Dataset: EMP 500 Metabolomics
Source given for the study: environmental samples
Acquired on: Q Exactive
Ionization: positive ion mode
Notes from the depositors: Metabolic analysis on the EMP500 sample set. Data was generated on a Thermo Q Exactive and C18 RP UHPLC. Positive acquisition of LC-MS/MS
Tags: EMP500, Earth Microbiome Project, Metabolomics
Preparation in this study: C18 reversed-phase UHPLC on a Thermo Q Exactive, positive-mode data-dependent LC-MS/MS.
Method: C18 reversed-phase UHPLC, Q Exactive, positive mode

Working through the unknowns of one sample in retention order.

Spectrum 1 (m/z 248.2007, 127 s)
(80.9480, 5%)
(150.0914, 8%) [C9H12NO+ (C7H14 lost)]
(164.1070, 4%) [C10H14NO+ (C6H12 lost)]
(176.1069, 4%) [C11H14NO+ (C5H12 lost)]
(177.1147, 5%)
(178.1227, 25%) [C11H16NO+ (C5H10 lost)]
(190.1226, 13%) [C12H16NO+ (C4H10 lost)]
(191.1302, 9%) [C12H17NO+•]
(192.1383, 38%) [C12H18NO+ (C4H8 lost)]
(193.1419, 2%)
(204.1384, 11%) [C13H18NO+ (C3H8 lost)]
(205.1462, 56%) [C13H19NO+•]
(206.1541, 75%) [C13H20NO+ (C3H6 lost)]
(207.1576, 3%)
(218.1534, 3%) [C14H20NO+ (C2H6 lost)]
(219.1620, 67%) [C14H21NO+•]
(220.1684, 9%) [C14H22NO+ (C2H4 lost)]
(230.1539, 5%)
(233.1776, 16%) [C15H23NO+•]
(248.2007, 100%) [C16H26NO+ precursor]
Annotation?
Ion C16H26NO+, likely [M+H]+ of C16H25NO; structure open.

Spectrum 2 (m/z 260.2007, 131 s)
(70.0654, 3%) [C4H8N+]
(83.0858, 1%)
(84.9598, 2%)
(109.1014, 1%)
(150.0915, 1%) [C9H12NO+]
(174.0920, 1%)
(178.1230, 2%) [C11H16NO+ (C6H10 lost)]
(185.0956, 2%)
(188.1063, 1%)
(189.1152, 1%)
(190.1217, 2%) [C12H16NO+ (C5H10 lost)]
(192.1379, 3%) [C12H18NO+ (C5H8 lost)]
(199.1119, 6%)
(204.1385, 12%) [C13H18NO+ (C4H8 lost)]
(214.1232, 3%)
(214.9040, 5%)
(216.1382, 1%) [C14H18NO+ (C3H8 lost)]
(217.1466, 5%) [C14H19NO+•]
(218.1541, 27%) [C14H20NO+ (C3H6 lost)]
(219.1576, 2%)
(224.1444, 3%)
(225.1275, 3%)
(230.1533, 2%) [C15H20NO+ (C2H6 lost)]
(231.1618, 18%) [C15H21NO+•]
(232.1689, 4%) [C15H22NO+ (C2H4 lost)]
(232.9148, 2%)
(242.1175, 1%)
(242.1541, 13%)
(243.1382, 1%)
(243.1578, 1%)
(245.1773, 21%) [C16H23NO+•]
(246.1808, 1%)
(255.0667, 1%)
(260.2009, 100%) [C17H26NO+ precursor]
Which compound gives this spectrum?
Ion C17H26NO+, likely [M+H]+ of C17H25NO; structure open.

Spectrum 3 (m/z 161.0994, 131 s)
(55.0547, 13%) [C4H7+]
(57.0704, 4%) [C4H9+]
(61.0110, 2%)
(62.9903, 5%) [CH3OS+ (C7H14 lost)]
(67.0546, 3%) [C5H7+ (C3H10OS lost)]
(69.0702, 66%) [C5H9+ (C3H8OS lost)]
(73.0109, 3%) [C3H5S+ (C5H12O lost)]
(77.0058, 29%) [C2H5OS+ (C6H12 lost)]
(79.0214, 48%) [C2H7OS+ (C6H10 lost)]
(83.0857, 37%) [C6H11+ (C2H6OS lost)]
(85.1012, 3%) [C6H13+ (C2H4OS lost)]
(87.0263, 3%)
(91.0212, 11%) [C3H7OS+ (C5H10 lost)]
(105.0368, 2%)
(109.1012, 5%) [C8H13+ (H4OS lost)]
(111.1169, 15%) [C8H15+ (H2OS lost)]
(161.0996, 100%) [C8H17OS+ precursor]
Which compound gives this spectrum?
Ion C8H17OS+, likely [M+H]+ of C8H16OS; structure open.
Possible structures for C8H16OS [M+H]+ (probability): 1-sulfinyloctane, CCCCCCCC=S=O: 0.22 | 3-butyl-1-oxido-2,3,4,5-tetrahydrothiophen-1-ium, CCCCC1CC[S+]([O-])C1: 0.04 | 2,4,6-trimethylthiane 1-oxide, CC1CC(C)S(=O)C(C)C1: 0.04 | none of these: 0.70

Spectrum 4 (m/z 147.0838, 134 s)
(55.0547, 33%) [C4H7+ (C3H8OS lost)]
(58.9954, 2%) [C2H3S+ (C5H12O lost)]
(61.0111, 2%) [C2H5S+ (C5H10O lost)]
(62.9903, 14%) [CH3OS+ (C6H12 lost)]
(67.0546, 2%) [C5H7+ (C2H8OS lost)]
(69.0702, 8%) [C5H9+ (C2H6OS lost)]
(73.0109, 3%) [C3H5S+ (C4H10O lost)]
(77.0058, 39%) [C2H5OS+ (C5H10 lost)]
(83.0856, 1%)
(85.1013, 5%) [C6H13+ (CH2OS lost)]
(87.0263, 6%) [C4H7S+ (C3H8O lost)]
(91.0212, 7%) [C3H7OS+ (C4H8 lost)]
(95.0855, 7%) [C7H11+ (H4OS lost)]
(97.1012, 33%) [C7H13+ (H2OS lost)]
(98.1045, 1%)
(105.0370, 1%)
(147.0839, 100%) [C7H15OS+ precursor]
Identity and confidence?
Ion C7H15OS+, likely [M+H]+ of C7H14OS; structure open.

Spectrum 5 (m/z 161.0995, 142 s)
(55.0547, 8%) [C4H7+]
(57.0703, 4%) [C4H9+]
(58.9954, 3%)
(62.9903, 9%) [CH3OS+ (C7H14 lost)]
(67.0546, 7%) [C5H7+ (C3H10OS lost)]
(69.0702, 83%) [C5H9+ (C3H8OS lost)]
(77.0058, 48%) [C2H5OS+ (C6H12 lost)]
(87.0264, 7%) [C4H7S+ (C4H10O lost)]
(91.0212, 6%) [C3H7OS+ (C5H10 lost)]
(97.1012, 4%) [C7H13+ (CH4OS lost)]
(101.0420, 5%) [C5H9S+ (C3H8O lost)]
(105.0369, 4%) [C4H9OS+ (C4H8 lost)]
(109.1013, 6%) [C8H13+ (H4OS lost)]
(111.1168, 8%) [C8H15+ (H2OS lost)]
(161.0996, 100%) [C8H17OS+ precursor]
Best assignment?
Ion C8H17OS+, likely [M+H]+ of C8H16OS; structure open.
Possible structures for C8H16OS [M+H]+ (probability): 1-sulfinyloctane, CCCCCCCC=S=O: 0.22 | 3-butyl-1-oxido-2,3,4,5-tetrahydrothiophen-1-ium, CCCCC1CC[S+]([O-])C1: 0.04 | 2,4,6-trimethylthiane 1-oxide, CC1CC(C)S(=O)C(C)C1: 0.04 | none of these: 0.70

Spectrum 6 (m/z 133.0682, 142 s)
(55.0547, 24%) [C4H7+ (C2H6OS lost)]
(58.9955, 3%) [C2H3S+ (C4H10O lost)]
(62.9903, 29%) [CH3OS+ (C5H10 lost)]
(69.0701, 1%)
(71.0858, 5%) [C5H11+ (CH2OS lost)]
(73.0109, 5%) [C3H5S+ (C3H8O lost)]
(74.9312, 11%)
(77.0058, 35%) [C2H5OS+ (C4H8 lost)]
(79.0544, 1%)
(81.0701, 8%) [C6H9+ (H4OS lost)]
(83.0857, 30%) [C6H11+ (H2OS lost)]
(84.0889, 1%)
(91.0213, 4%) [C3H7OS+ (C3H6 lost)]
(105.0699, 1%)
(115.0577, 1%)
(133.0683, 100%) [C6H13OS+ precursor]
Annotation?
Ion formula probably C6H13OS+.
Possible structures for C6H12OS [M+H]+ (probability): 1-sulfinylhexane, CCCCCC=S=O: 0.17 | 3-methyl-1-sulfinylpentane, CCC(C)CC=S=O: 0.04 | none of these: 0.79

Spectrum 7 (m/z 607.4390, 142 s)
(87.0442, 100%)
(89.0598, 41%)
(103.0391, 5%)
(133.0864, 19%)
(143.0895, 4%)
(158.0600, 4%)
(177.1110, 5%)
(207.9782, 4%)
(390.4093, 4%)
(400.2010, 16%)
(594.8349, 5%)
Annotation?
By mass alone: 133.0864 C6H13O3+, 89.0598 C4H9O2+, 87.0442 C4H7O2+.

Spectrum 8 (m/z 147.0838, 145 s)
(55.0547, 30%) [C4H7+ (C3H8OS lost)]
(58.9954, 2%) [C2H3S+ (C5H12O lost)]
(61.0111, 2%) [C2H5S+ (C5H10O lost)]
(62.9903, 13%) [CH3OS+ (C6H12 lost)]
(67.0546, 2%) [C5H7+ (C2H8OS lost)]
(69.0702, 8%) [C5H9+ (C2H6OS lost)]
(73.0109, 3%) [C3H5S+ (C4H10O lost)]
(77.0058, 38%) [C2H5OS+ (C5H10 lost)]
(83.0856, 1%)
(85.1013, 5%) [C6H13+ (CH2OS lost)]
(87.0264, 5%) [C4H7S+ (C3H8O lost)]
(91.0213, 7%) [C3H7OS+ (C4H8 lost)]
(95.0855, 8%) [C7H11+ (H4OS lost)]
(97.1012, 32%) [C7H13+ (H2OS lost)]
(105.0369, 2%) [C4H9OS+ (C3H6 lost)]
(147.0839, 100%) [C7H15OS+ precursor]
What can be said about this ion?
Ion C7H15OS+, likely [M+H]+ of C7H14OS; structure open.

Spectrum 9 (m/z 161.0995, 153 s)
(55.0547, 5%) [C4H7+]
(57.0703, 7%) [C4H9+]
(62.9903, 11%) [CH3OS+ (C7H14 lost)]
(67.0546, 4%) [C5H7+ (C3H10OS lost)]
(69.0702, 59%) [C5H9+ (C3H8OS lost)]
(73.0109, 3%) [C3H5S+ (C5H12O lost)]
(77.0058, 32%) [C2H5OS+ (C6H12 lost)]
(79.0214, 3%) [C2H7OS+ (C6H10 lost)]
(83.0856, 4%) [C6H11+ (C2H6OS lost)]
(85.1012, 2%)
(87.0264, 3%) [C4H7S+ (C4H10O lost)]
(91.0213, 9%) [C3H7OS+ (C5H10 lost)]
(101.0420, 3%) [C5H9S+ (C3H8O lost)]
(105.0371, 3%) [C4H9OS+ (C4H8 lost)]
(109.1012, 4%) [C8H13+ (H4OS lost)]
(111.1169, 8%) [C8H15+ (H2OS lost)]
(161.0996, 100%) [C8H17OS+ precursor]
What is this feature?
Ion C8H17OS+, likely [M+H]+ of C8H16OS; structure open.
Possible structures for C8H16OS [M+H]+ (probability): 1-sulfinyloctane, CCCCCCCC=S=O: 0.22 | 3-butyl-1-oxido-2,3,4,5-tetrahydrothiophen-1-ium, CCCCC1CC[S+]([O-])C1: 0.04 | 2,4,6-trimethylthiane 1-oxide, CC1CC(C)S(=O)C(C)C1: 0.04 | none of these: 0.70

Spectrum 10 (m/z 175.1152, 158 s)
(55.0548, 10%) [C4H7+]
(57.0704, 10%) [C4H9+]
(58.9955, 2%) [C2H3S+]
(62.9903, 8%) [CH3OS+]
(67.0546, 2%)
(69.0702, 47%) [C5H9+]
(71.0859, 4%) [C5H11+]
(73.0109, 3%) [C3H5S+]
(77.0058, 30%) [C2H5OS+ (C7H14 lost)]
(79.0215, 5%) [C2H7OS+ (C7H12 lost)]
(81.0701, 6%) [C6H9+ (C3H10OS lost)]
(83.0857, 21%) [C6H11+ (C3H8OS lost)]
(87.0265, 2%) [C4H7S+ (C5H12O lost)]
(91.0213, 11%) [C3H7OS+ (C6H12 lost)]
(97.1013, 10%) [C7H13+ (C2H6OS lost)]
(101.0421, 4%) [C5H9S+ (C4H10O lost)]
(105.0371, 4%) [C4H9OS+ (C5H10 lost)]
(115.0576, 2%)
(119.0526, 2%)
(123.1171, 2%) [C9H15+ (H4OS lost)]
(125.1326, 2%) [C9H17+ (H2OS lost)]
(175.1153, 100%) [C9H19OS+ precursor]
What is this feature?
Ion C9H19OS+, likely [M+H]+ of C9H18OS; structure open.

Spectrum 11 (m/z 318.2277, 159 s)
(57.0704, 9%) [C4H9+]
(67.0546, 17%) [C5H7+]
(69.0703, 15%) [C5H9+]
(76.0396, 100%) [C2H6NO2+]
(81.0701, 27%) [C6H9+]
(83.0494, 9%) [C5H7O+]
(85.0650, 10%) [C5H9O+]
(93.0700, 10%) [C7H9+]
(95.0856, 29%) [C7H11+]
(97.1012, 8%) [C7H13+]
(99.0441, 12%) [C5H7O2+]
(99.0805, 9%) [C6H11O+]
(107.0856, 17%) [C8H11+]
(109.1012, 28%) [C8H13+]
(115.0392, 8%) [C5H7O3+]
(119.0857, 11%) [C9H11+]
(121.1012, 15%) [C9H13+]
(123.1169, 20%) [C9H15+]
(133.1013, 17%) [C10H13+]
(144.1384, 26%) [C8H18NO+]
(147.1169, 10%) [C11H15+]
(175.1155, 33%)
(187.1153, 60%)
(189.1640, 44%) [C14H21+]
(200.1073, 10%)
(207.1747, 24%) [C14H23O+]
(214.1235, 13%)
(240.1748, 10%)
(258.1855, 13%)
(268.1695, 26%)
(282.2087, 28%)
(286.1802, 43%)
(295.0208, 12%)
(300.2293, 10%)
(301.1643, 9%)
(303.1616, 15%)
Which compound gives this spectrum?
Ion C16H32NO5+, likely [M+H]+ of C16H31NO5; structure open. Class: Carboxylic acids and derivatives. This scan alone may not settle the call.
Possible structures for C16H31NO5 [M+H]+ (probability): CC(C)CC(NC(=O)CC(O)CCCCCCCO)C(=O)O (in silico): 0.11 | CC(C)CC(NC(=O)CC(O)CCCCCC(C)O)C(=O)O (in silico): 0.04 | CCC(C)C(NC(=O)CC(O)CCCCCCCO)C(=O)O (in silico): 0.04 | none of these: 0.81

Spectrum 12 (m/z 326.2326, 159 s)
(67.0546, 27%) [C5H7+]
(69.0703, 9%) [C5H9+]
(76.0396, 100%) [C2H6NO2+]
(79.0545, 11%) [C6H7+]
(81.0701, 40%) [C6H9+]
(83.0857, 9%) [C6H11+]
(85.0650, 7%) [C5H9O+]
(93.0700, 20%) [C7H9+]
(95.0856, 45%) [C7H11+]
(97.1013, 11%) [C7H13+]
(105.0700, 7%) [C8H9+]
(107.0856, 19%) [C8H11+]
(109.1013, 36%) [C8H13+]
(111.0806, 9%) [C7H11O+]
(119.0856, 10%) [C9H11+]
(121.1014, 23%) [C9H13+]
(123.1169, 15%) [C9H15+]
(125.0963, 12%) [C8H13O+]
(131.0856, 8%) [C10H11+]
(133.1013, 16%) [C10H13+]
(135.1169, 22%) [C10H15+]
(145.1012, 14%) [C11H13+]
(147.1172, 9%) [C11H15+]
(149.1326, 12%) [C11H17+]
(159.1171, 11%) [C12H15+]
(163.1153, 32%)
(164.1191, 7%)
(173.1326, 8%) [C13H17+]
(215.1798, 23%) [C16H23+]
(233.1901, 25%) [C16H25O+ (C2H7NO3 lost)]
(251.2007, 38%) [C16H27O2+ (C2H5NO2 lost)]
(254.1543, 10%)
(268.1693, 9%)
(280.1691, 8%)
(280.2314, 7%)
(308.1978, 42%) [C18H28O4+•]
Identity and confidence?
A weak lead: FA 16:2;O amide of glycine, C18H31NO4, [M+H]+.

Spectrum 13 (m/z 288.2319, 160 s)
(70.0655, 3%) [C4H8N+]
(84.9599, 1%)
(101.0710, 1%)
(150.0914, 5%) [C9H12NO+]
(164.1069, 3%) [C10H14NO+]
(175.1149, 2%)
(176.1072, 8%) [C11H14NO+]
(178.1227, 2%) [C11H16NO+]
(188.1070, 1%) [C12H14NO+]
(190.1227, 6%) [C12H16NO+ (C7H14 lost)]
(192.1384, 5%) [C12H18NO+ (C7H12 lost)]
(204.1384, 4%) [C13H18NO+ (C6H12 lost)]
(205.1453, 1%)
(206.1543, 7%) [C13H20NO+ (C6H10 lost)]
(213.1279, 2%)
(216.1378, 1%) [C14H18NO+ (C5H12 lost)]
(218.1541, 4%) [C14H20NO+ (C5H10 lost)]
(220.1699, 3%) [C14H22NO+ (C5H8 lost)]
(227.1436, 3%)
(228.1385, 2%)
(230.1540, 2%) [C15H20NO+ (C4H10 lost)]
(231.1616, 3%) [C15H21NO+•]
(232.1698, 7%) [C15H22NO+ (C4H8 lost)]
(242.1541, 4%)
(244.1693, 2%) [C16H22NO+ (C3H8 lost)]
(245.1771, 12%) [C16H23NO+•]
(246.1853, 28%) [C16H24NO+ (C3H6 lost)]
(247.1890, 3%)
(252.1745, 2%)
(258.1844, 2%) [C17H24NO+ (C2H6 lost)]
(259.1929, 24%) [C17H25NO+•]
(260.1999, 8%) [C17H26NO+ (C2H4 lost)]
(270.1256, 2%)
(270.1849, 11%)
(273.2087, 15%) [C18H27NO+•]
(288.2321, 100%) [C19H30NO+ precursor]
What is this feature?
Ion C19H30NO+, likely [M+H]+ of C19H29NO; structure open.

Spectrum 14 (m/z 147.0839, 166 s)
(55.0547, 29%) [C4H7+ (C3H8OS lost)]
(58.9954, 2%) [C2H3S+ (C5H12O lost)]
(61.0111, 2%) [C2H5S+ (C5H10O lost)]
(62.9903, 12%) [CH3OS+ (C6H12 lost)]
(67.0545, 2%) [C5H7+ (C2H8OS lost)]
(69.0702, 7%) [C5H9+ (C2H6OS lost)]
(73.0109, 2%) [C3H5S+ (C4H10O lost)]
(77.0058, 37%) [C2H5OS+ (C5H10 lost)]
(83.0857, 1%)
(85.1013, 5%) [C6H13+ (CH2OS lost)]
(87.0264, 5%) [C4H7S+ (C3H8O lost)]
(91.0213, 7%) [C3H7OS+ (C4H8 lost)]
(95.0856, 7%) [C7H11+ (H4OS lost)]
(97.1013, 33%) [C7H13+ (H2OS lost)]
(98.1044, 1%)
(105.0370, 2%) [C4H9OS+ (C3H6 lost)]
(105.0699, 1%)
(119.0858, 1%)
(147.0839, 100%) [C7H15OS+ precursor]
Identity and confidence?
Ion C7H15OS+, likely [M+H]+ of C7H14OS; structure open.

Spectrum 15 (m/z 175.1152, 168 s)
(55.0547, 4%) [C4H7+]
(57.0704, 13%) [C4H9+]
(58.9954, 1%)
(62.9903, 24%) [CH3OS+]
(67.0545, 1%) [C5H7+]
(69.0702, 29%) [C5H9+]
(71.0858, 13%) [C5H11+]
(73.0110, 1%) [C3H5S+]
(77.0058, 13%) [C2H5OS+ (C7H14 lost)]
(81.0700, 3%) [C6H9+ (C3H10OS lost)]
(83.0857, 13%) [C6H11+ (C3H8OS lost)]
(87.0264, 2%) [C4H7S+ (C5H12O lost)]
(91.0212, 2%) [C3H7OS+ (C6H12 lost)]
(97.1012, 1%)
(101.0420, 2%) [C5H9S+ (C4H10O lost)]
(105.0369, 2%) [C4H9OS+ (C5H10 lost)]
(115.0577, 1%)
(119.0524, 1%) [C5H11OS+ (C4H8 lost)]
(123.1168, 1%)
(133.0682, 1%)
(175.1152, 100%) [C9H19OS+ precursor]
Identity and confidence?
Ion C9H19OS+, likely [M+H]+ of C9H18OS; structure open.
